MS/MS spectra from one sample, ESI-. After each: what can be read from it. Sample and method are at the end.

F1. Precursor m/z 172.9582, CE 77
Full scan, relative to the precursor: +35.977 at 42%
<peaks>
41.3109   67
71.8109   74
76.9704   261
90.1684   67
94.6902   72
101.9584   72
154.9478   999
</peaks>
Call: The ion is C2H5O5S2-. This scan alone may not settle the call. It comes off at 10.0 min.
Peak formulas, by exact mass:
m/z 76.9704 CHO2S- loss of CH4O3S
m/z 154.9478 C2H3O4S2- loss of H2O

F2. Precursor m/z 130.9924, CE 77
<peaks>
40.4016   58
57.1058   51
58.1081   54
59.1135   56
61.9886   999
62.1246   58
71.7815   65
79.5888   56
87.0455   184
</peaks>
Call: Likely inorganic or metal-containing ion. This scan alone may not settle the call. It comes off at 10.0 min.

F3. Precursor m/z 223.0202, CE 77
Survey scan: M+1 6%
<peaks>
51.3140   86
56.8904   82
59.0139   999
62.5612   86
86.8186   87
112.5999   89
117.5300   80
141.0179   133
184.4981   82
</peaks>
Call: Probably not a sample metabolite as such: salt cluster ion, C6H9O6Na2-. It comes off at 10.0 min.

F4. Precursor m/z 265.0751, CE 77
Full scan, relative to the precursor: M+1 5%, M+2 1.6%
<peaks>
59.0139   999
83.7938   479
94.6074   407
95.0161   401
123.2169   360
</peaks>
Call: Ion formula probably C10H17O6S-. This scan alone may not settle the call. It comes off at 10.0 min.

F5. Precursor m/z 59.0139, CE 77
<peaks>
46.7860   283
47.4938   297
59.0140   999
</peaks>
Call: The ion is C2H3O2-. This scan alone may not settle the call. It comes off at 10.0 min.

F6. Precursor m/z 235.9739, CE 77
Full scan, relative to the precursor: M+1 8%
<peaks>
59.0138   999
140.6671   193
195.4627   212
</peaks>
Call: Likely inorganic or metal-containing ion. This scan alone may not settle the call. It comes off at 10.0 min.

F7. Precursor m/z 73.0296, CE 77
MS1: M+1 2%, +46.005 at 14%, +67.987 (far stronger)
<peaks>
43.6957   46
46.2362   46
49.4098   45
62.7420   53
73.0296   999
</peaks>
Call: The ion is C3H5O2-. This scan alone may not settle the call. It comes off at 10.0 min.

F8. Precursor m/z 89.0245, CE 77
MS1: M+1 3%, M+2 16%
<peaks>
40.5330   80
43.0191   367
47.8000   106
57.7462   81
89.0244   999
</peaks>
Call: The ion is C3H5O3-. This scan alone may not settle the call. It comes off at 10.0 min.
Peak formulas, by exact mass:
m/z 43.0191 C2H3O- loss of CH2O2
m/z 89.0244 precursor

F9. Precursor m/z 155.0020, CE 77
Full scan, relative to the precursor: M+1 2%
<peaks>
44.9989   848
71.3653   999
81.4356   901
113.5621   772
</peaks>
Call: Ion formula probably C3H7O5S-. This scan alone may not settle the call. Some main peaks are unassigned, so the spectrum may be mixed. It comes off at 10.0 min.

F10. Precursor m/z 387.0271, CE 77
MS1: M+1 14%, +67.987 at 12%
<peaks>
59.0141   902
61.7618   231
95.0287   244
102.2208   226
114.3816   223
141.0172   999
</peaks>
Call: Probably not a sample metabolite as such: salt cluster ion, C10H15O10Na4-. This scan alone may not settle the call. It comes off at 10.0 min.

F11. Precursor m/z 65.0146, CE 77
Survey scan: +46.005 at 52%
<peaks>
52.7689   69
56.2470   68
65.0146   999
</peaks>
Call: The ion is C3HN2-. This scan alone may not settle the call. It comes off at 10.0 min.

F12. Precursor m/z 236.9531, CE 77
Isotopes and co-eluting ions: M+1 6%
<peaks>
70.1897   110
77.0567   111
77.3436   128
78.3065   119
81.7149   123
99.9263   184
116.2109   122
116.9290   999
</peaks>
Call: Likely inorganic or metal-containing ion. This scan alone may not settle the call. It comes off at 10.0 min.

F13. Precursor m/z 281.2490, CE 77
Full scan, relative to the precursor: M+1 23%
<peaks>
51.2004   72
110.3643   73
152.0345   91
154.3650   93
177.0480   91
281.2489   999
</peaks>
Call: The ion is C18H33O2-. This scan alone may not settle the call. It comes off at 10.0 min.

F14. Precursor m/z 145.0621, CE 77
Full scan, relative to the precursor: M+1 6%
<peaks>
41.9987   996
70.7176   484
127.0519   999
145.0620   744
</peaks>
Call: C5H9N2O3-; most likely C5H10N2O3 as [M-H]-. No structure assigned. It comes off at 10.0 min.
Peak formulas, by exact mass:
m/z 41.9987 CNO-
m/z 127.0519 C5H7N2O2- loss of H2O
m/z 145.0620 precursor
Possible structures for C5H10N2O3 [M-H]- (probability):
Glutamine, NC(=O)CCC(N)C(=O)O 10%
not listed 90%

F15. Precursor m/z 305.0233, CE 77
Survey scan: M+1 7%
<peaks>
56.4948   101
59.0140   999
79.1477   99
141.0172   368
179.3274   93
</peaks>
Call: Probably not a sample metabolite as such: salt cluster ion, C8H12O8Na3-. It comes off at 10.0 min.

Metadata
Acquired on: Thermo Orbitrap Exploris 240
Run type: pooled QC
This injection: material: Bacterial cells
Project: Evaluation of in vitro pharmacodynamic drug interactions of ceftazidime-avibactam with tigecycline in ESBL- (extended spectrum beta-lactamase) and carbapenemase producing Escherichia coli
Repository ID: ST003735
